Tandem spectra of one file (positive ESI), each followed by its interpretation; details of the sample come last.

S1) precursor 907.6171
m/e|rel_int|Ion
83.086|0.03|
85.102|0.20|C6H13+
87.045|0.20|C4H7O2+
89.060|1.00|C4H9O2+
90.063|0.04|
99.117|0.02|
117.091|0.12|C6H13O2+
131.070|0.05|C6H11O3+
133.086|0.50|
134.089|0.03|
141.164|0.03|
161.117|0.02|
175.097|0.03|
177.112|0.14|
185.190|0.03|
229.216|0.04|
What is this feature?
Tentative composition C44H91O18+. Another ion of the same compound would help confirm this. Confidence 0.83. Retention 5.2 min.

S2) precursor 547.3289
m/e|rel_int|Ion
80.055|0.02|
85.102|0.02|
87.045|0.12|C4H7O2+
89.060|1.00|C4H9O2+ (*CCOCCO)
90.063|0.04|
102.068|0.02|
107.071|0.03|
117.091|0.02|
131.070|0.03|
133.086|0.58|
134.089|0.04|
175.096|0.03|
177.112|0.13|
227.127|0.02|
447.347|0.02|
Which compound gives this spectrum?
[M+H]+ of C24H50O13, probably dodecaethylene glycol, OCCOCCOCCOCCOCCOCCOCCOCCOCCOCCOCCOCCO. Confidence 0.83. Retention 5.2 min.
Ranked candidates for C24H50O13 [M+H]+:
- dodecaethylene glycol, OCCOCCOCCOCCOCCOCCOCCOCCOCCOCCOCCOCCO: 83%
- something else: 17%

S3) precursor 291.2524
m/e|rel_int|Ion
83.086|0.02|
85.102|0.27|C6H13+
86.105|0.02|
89.060|1.00|
90.063|0.05|
107.071|0.05|C4H11O3+
133.086|0.19|
149.023|0.06|
151.096|0.31|C6H15O4+
152.100|0.02|
Annotation?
Tentatively 2-[2-(2-decoxyethoxy)ethoxy]ethanol, CCCCCCCCCCOCCOCCOCCO or a related isomer (C16H34O4, [M+H]+). Confidence 0.53. Retention 5.3 min.
Ranked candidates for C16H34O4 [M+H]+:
- 2-[2-(2-decoxyethoxy)ethoxy]ethanol, CCCCCCCCCCOCCOCCOCCO: 53%
- 2-[2-[2-(8-methylnonoxy)ethoxy]ethoxy]ethanol, CC(C)CCCCCCCOCCOCCOCCO: 7%
- 2-[2-[2-(3-methylnonoxy)ethoxy]ethoxy]ethanol, CCCCCCC(C)CCOCCOCCOCCO: 3%
- 2-[2-[2-(7-methylnonoxy)ethoxy]ethoxy]ethanol, CCC(C)CCCCCCOCCOCCOCCO: 3%
- something else: 34%

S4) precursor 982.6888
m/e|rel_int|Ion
85.102|0.18|C6H13+
87.045|0.20|C4H7O2+
89.060|1.00|C4H9O2+
90.063|0.04|
97.102|0.03|
99.117|0.02|
117.091|0.12|C6H13O2+
131.070|0.05|C6H11O3+
133.086|0.53|
134.089|0.03|
155.179|0.03|
161.117|0.03|
175.096|0.03|
177.112|0.18|
199.206|0.02|
221.138|0.04|
243.232|0.05|C15H31O2+
287.258|0.04|
982.686|0.03|C47H100NO19+ precursor
Best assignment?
Ion C47H100NO19+, likely [M+NH4]+ of C47H96O19; structure open. Confidence 0.88. Retention 5.3 min.
Ranked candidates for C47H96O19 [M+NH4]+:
- CCCCCCCCCCCOCCOCCOCCOCCOCCOCCOCCOCCOCCOCCOCCOCCOCCOCCOCCOCCOCCOCCO: 44%
- something else: 56%

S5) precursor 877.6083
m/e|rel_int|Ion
85.102|0.17|C6H13+
87.045|0.19|C4H7O2+
89.060|1.00|C4H9O2+
90.063|0.04|
97.102|0.03|
99.117|0.03|
117.091|0.11|C6H13O2+
131.070|0.04|C6H11O3+
133.086|0.48|
134.089|0.03|
155.179|0.02|
161.117|0.02|
175.096|0.02|
177.112|0.14|
227.200|0.32|C14H27O2+
228.204|0.02|
243.231|0.03|
Identity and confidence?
Tentative composition C43H89O17+. Another ion of the same compound would help confirm this. Confidence 0.89. Retention 5.3 min.

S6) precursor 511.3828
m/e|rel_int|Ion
83.086|0.03|
85.102|0.24|C6H13+
87.045|0.09|C4H7O2+
89.060|1.00|C4H9O2+
90.063|0.05|
97.102|0.02|
99.117|0.02|
117.091|0.05|C6H13O2+
133.086|0.47|
134.089|0.03|
141.164|0.03|
177.112|0.13|
185.190|0.02|
229.217|0.03|
309.278|0.02|
Which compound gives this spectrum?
Tentative composition C26H55O9+. Confidence 0.64. Retention 5.3 min.
Ranked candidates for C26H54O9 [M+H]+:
- CCCCCCCCCCOCCOCCOCCOCCOCCOCCOCCOCCO: 32%
- CC(C)CCCCCCCOCCOCCOCCOCCOCCOCCOCCOCCO: 3%
- something else: 65%

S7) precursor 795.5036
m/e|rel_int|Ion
85.102|0.04|C6H13+
87.045|0.09|C4H7O2+
89.060|0.25|C4H9O2+
90.064|0.03|
91.055|0.01|C7H7+
93.070|0.01|C7H9+
121.065|0.03|C8H9O+
131.070|0.02|C6H11O3+
133.086|0.14|
134.089|0.03|
147.080|0.02|C10H11O+
149.096|0.01|C10H13O+
165.091|0.01|C10H13O2+
177.112|0.03|
227.127|0.01|C12H19O4+
247.205|0.03|C17H27O+
248.209|0.02|
291.231|0.03|
292.234|0.03|
447.345|0.01|
595.329|0.02|C26H52NaO13+
795.507|1.00|C38H76NaO15+ precursor
What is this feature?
Tentatively CCCCCCCCCCCC(=O)OCCOCCOCCOCCOCCOCCOCCOCCOCCOCCOCCOCCOCCO or a related isomer (C38H76O15, [M+Na]+). Another ion of the same compound would help confirm this. Confidence 0.61. Retention 5.4 min.

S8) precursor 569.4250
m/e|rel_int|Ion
85.102|0.19|C6H13+
87.045|0.06|C4H7O2+
89.060|1.00|C4H9O2+
90.063|0.05|
97.102|0.03|
99.117|0.03|
117.091|0.06|C6H13O2+
133.086|0.49|
134.089|0.04|
155.179|0.03|
177.112|0.13|
227.200|0.14|C14H27O2+
243.232|0.03|
Which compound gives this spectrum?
Tentatively CCCCCCCCCCCOCCOCCOCCOCCOCCOCCOCCOCCOCCO or a related isomer (C29H60O10, [M+H]+). Confidence 0.51. Retention 5.4 min.
Ranked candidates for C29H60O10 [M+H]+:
- CCCCCCCCCCCOCCOCCOCCOCCOCCOCCOCCOCCOCCO: 51%
- something else: 49%

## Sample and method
Organism or sample type: Homo sapiens
Instrument: Q Exactive
Preparation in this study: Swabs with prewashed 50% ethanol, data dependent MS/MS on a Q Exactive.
Extract: 50% ethanol swab
Material: skin or object surface swab
Data set: MS Group 4 Person 4.1 through 4.4
